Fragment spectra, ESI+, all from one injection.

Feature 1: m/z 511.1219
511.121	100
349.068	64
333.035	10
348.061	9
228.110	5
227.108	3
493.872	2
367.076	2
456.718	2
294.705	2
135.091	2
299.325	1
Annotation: Tentative composition C24H24NaO11+. Retention time: 5.6 min.
Peak assignments: 333.035 C17H10NaO6+; 348.061 C18H13NaO6+•; 349.068 C18H14NaO6+; 511.121 precursor

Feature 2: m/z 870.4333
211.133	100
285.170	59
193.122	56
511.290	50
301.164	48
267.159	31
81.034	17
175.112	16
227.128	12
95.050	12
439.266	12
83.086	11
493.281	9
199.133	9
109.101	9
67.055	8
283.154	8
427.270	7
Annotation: Tentative composition C39H68NO20+. Retention time: 5.7 min.
Peak assignments: 67.055 C5H7+; 81.034 C5H5O+; 83.086 C6H11+; 95.050 C6H7O+; 109.101 C8H13+; 175.112 C12H15O+; 193.122 C12H17O2+; 199.133 C11H19O3+; 211.133 C12H19O3+; 227.128 C12H19O4+; 267.159 C15H23O4+; 283.154 C15H23O5+; 285.170 C15H25O5+; 301.164 C15H25O6+; 427.270 C23H39O7+; 493.281 C27H41O8+; 511.290 C27H43O9+

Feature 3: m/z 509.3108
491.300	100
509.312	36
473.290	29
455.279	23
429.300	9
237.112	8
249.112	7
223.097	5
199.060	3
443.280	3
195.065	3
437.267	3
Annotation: Tentative composition C28H45O8+. This scan alone may not settle the call. Retention time: 5.5 min.
Peak assignments: 223.097 C12H15O4+; 237.112 C13H17O4+; 249.112 C14H17O4+; 429.300 C27H41O4+; 455.279 C28H39O5+; 473.290 C28H41O6+; 491.300 C28H43O7+; 509.312 precursor

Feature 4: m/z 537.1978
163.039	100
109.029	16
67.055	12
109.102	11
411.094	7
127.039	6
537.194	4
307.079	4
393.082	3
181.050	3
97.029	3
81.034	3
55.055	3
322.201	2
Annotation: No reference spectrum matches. Formula candidates: C26H33O12+ 0.73. If C26H33O12+: fragments: 411.094 C18H19O11+, 163.039 C9H7O3+, 127.039 C6H7O3+, 109.102 C8H13+, 109.029 C6H5O2+, 67.055 C5H7+. Retention time: 5.6 min.

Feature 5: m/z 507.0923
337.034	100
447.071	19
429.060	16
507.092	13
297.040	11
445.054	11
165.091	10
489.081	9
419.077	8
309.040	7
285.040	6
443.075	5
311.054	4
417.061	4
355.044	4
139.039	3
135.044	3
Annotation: C26H19O11+; most likely C26H18O11 as [M+H]+. No structure assigned. Retention time: 5.3 min.
Peak assignments: 285.040 C15H9O6+; 297.040 C16H9O6+; 309.040 C17H9O6+; 311.054 C17H11O6+; 419.077 C23H15O8+; 429.060 C24H13O8+; 443.075 C25H15O8+; 445.054 C24H13O9+; 447.071 C24H15O9+; 489.081 C26H17O10+; 507.092 precursor

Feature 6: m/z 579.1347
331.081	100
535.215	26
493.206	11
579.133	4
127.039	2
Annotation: Likely tricin 7-(6-malonylglucoside), COc1cc(-c2cc(=O)c3c(O)cc(OC4OC(COC(=O)CC(=O)O)C(O)C(O)C4O)cc3o2)cc(OC)c1O or a close isomer (C26H26O15, [M+H]+). Likely class: Flavonoids. Retention time: 5.5 min.
Chance of each structure: COc1cc(-c2[o+]c3cc(O)cc(O)c3cc2OC2OC(COC(=O)CC(=O)O)C(O)C(O)C2O)cc(OC)c1O as [M]+, p=19%; tricin 7-(6-malonylglucoside), COc1cc(-c2cc(=O)c3c(O)cc(OC4OC(COC(=O)CC(=O)O)C(O)C(O)C4O)cc3o2)cc(OC)c1O as [M+H]+, p=10%; none of these, p=71%
Peak assignments: 331.081 C17H15O7+; 579.133 precursor

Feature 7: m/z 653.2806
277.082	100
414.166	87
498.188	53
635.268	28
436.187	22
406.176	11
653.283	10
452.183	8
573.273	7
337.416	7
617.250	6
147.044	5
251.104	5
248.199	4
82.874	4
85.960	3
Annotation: Tentative composition C33H41N4O10+. This ion alone may not settle the call. Retention time: 5.6 min.
Peak assignments: 147.044 C9H7O2+; 277.082 C13H13N2O5+; 406.176 C23H24N3O4+; 414.166 C21H24N3O6+; 436.187 C24H26N3O5+; 452.183 C24H26N3O6+; 498.188 C25H28N3O8+; 573.273 C32H37N4O6+; 635.268 C33H39N4O9+; 653.283 precursor

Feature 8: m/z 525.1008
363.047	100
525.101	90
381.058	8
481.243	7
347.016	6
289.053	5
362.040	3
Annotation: Tentative composition C24H22NaO12+. Retention time: 5.4 min.
Peak assignments: 289.053 C9H14NaO9+; 363.047 C18H12NaO7+; 381.058 C18H14NaO8+; 525.101 precursor

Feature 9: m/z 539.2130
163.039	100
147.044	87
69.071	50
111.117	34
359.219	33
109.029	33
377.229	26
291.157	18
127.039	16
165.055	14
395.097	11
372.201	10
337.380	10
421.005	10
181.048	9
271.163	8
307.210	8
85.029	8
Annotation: Tentative composition C26H35O12+. Retention time: 5.5 min.
Peak assignments: 69.071 C5H9+; 85.029 C4H5O2+; 109.029 C6H5O2+; 111.117 C8H15+; 127.039 C6H7O3+; 147.044 C9H7O2+; 163.039 C9H7O3+; 165.055 C9H9O3+; 395.097 C18H19O10+

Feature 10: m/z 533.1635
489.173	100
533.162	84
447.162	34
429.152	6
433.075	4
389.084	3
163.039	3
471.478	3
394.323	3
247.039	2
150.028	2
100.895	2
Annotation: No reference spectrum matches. Formula candidates: C24H30NaO12+ 0.63. The first would be C24H30O12 as [M+Na]+. If C24H30NaO12+: peaks explained: 489.173 C23H30NaO10+, 447.162 C21H28NaO9+, 433.075 C18H18NaO11+, 429.152 C21H26NaO8+. Losses from the precursor: CO2 to 489.173, C3H2O3 to 447.162. Retention time: 5.7 min.

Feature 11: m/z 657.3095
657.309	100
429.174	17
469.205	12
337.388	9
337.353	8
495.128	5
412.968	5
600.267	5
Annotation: Tentative composition C32H49O14+. This ion alone may not settle the call. Retention time: 5.8 min.

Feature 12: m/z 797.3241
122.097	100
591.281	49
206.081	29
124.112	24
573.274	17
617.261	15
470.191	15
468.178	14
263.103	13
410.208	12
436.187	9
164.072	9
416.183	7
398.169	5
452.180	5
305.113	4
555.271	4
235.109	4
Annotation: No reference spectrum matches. Formula: undetermined. Losses from the precursor: C6H12O6 to 617.261. Low-mass fragments fit 124.112 C8H14N+, 122.097 C8H12N+. Retention time: 5.3 min.

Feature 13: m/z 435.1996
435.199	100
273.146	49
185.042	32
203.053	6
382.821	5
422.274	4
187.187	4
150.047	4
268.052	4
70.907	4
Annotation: C21H32NaO8+; most likely C21H32O8 as [M+Na]+. No structure assigned. Retention time: 5.7 min.
Chance of each structure for C21H32O8 [M+Na]+: C=C1OC2C(CCC3(C)C(OC4OC(CO)C(O)C(O)C4O)CC(=O)CC23)C1C, p=13%; C=C1CC2OC(=O)C(C)C2CC2C1CCC2(C)OC1OC(CO)C(O)C(O)C1O, p=5%; C=C1CCC2C1C1OC(=O)C(C)C1CCC2(C)OC1OC(CO)C(O)C(O)C1O, p=4%; none of these, p=78%
Peak assignments: 185.042 C6H10NaO5+; 203.053 C6H12NaO6+; 273.146 C15H22NaO3+; 435.199 precursor

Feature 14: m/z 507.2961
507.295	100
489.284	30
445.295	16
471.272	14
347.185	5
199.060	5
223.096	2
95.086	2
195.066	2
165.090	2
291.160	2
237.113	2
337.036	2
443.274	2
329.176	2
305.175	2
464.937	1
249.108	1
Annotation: Tentative composition C28H43O8+. This scan alone may not settle the call. Retention time: 5.7 min.
Peak assignments: 95.086 C7H11+; 165.090 C10H13O2+; 195.066 C10H11O4+; 199.060 C9H11O5+; 223.096 C12H15O4+; 237.113 C13H17O4+; 291.160 C17H23O4+; 305.175 C18H25O4+; 329.176 C20H25O4+; 347.185 C20H27O5+; 445.295 C27H41O5+; 471.272 C28H39O6+; 489.284 C28H41O7+; 507.295 precursor

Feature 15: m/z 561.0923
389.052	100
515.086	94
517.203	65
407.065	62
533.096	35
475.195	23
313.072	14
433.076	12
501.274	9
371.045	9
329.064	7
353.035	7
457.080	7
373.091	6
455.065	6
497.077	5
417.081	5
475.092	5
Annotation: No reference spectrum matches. Formula: undetermined. Losses from the precursor: CO to 533.096, CH2O2 to 515.086. Retention time: 5.6 min.

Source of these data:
Species: Neoblechnum brasiliense
MS platform: Orbitrap Fusion
Sample metadata: setting: botanical garden, adult live plants; material: leaf
Data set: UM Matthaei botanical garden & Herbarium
